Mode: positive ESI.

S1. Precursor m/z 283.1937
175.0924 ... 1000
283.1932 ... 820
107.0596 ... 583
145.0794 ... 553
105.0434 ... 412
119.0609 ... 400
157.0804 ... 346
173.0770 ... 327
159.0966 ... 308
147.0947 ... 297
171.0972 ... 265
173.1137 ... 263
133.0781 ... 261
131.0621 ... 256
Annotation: Low-mass fragments fit 119.0609 C7H7N2+. Retention 6.7 min.

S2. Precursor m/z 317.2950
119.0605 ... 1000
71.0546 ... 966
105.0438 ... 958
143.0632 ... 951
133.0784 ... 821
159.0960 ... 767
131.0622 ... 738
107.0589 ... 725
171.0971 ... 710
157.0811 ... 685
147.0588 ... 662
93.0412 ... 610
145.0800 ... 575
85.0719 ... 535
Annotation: Low-mass fragments fit 119.0605 C7H7N2+. Retention 6.6 min.

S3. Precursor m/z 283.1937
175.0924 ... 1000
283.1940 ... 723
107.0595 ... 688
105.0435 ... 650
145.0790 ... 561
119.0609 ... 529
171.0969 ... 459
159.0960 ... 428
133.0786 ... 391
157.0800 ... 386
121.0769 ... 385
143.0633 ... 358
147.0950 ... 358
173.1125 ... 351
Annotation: Low-mass fragments fit 119.0609 C7H7N2+. Retention 6.7 min.

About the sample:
Organism: Sarcophyton glaucum
MS platform: maXis
Study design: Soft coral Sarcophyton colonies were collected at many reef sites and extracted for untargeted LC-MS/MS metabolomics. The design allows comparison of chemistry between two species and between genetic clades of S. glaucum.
Run details: latitude and longitude as deposited: 7.83 N, 134.52 E; extract: dichloromethane-methanol (1:1); genotype: clade D; method: C18 reverse phase, ESI positive, maXis; material: soft coral tissue, dried
Project: Sarcophyton coral samples from Palau
Tags: coral
Repository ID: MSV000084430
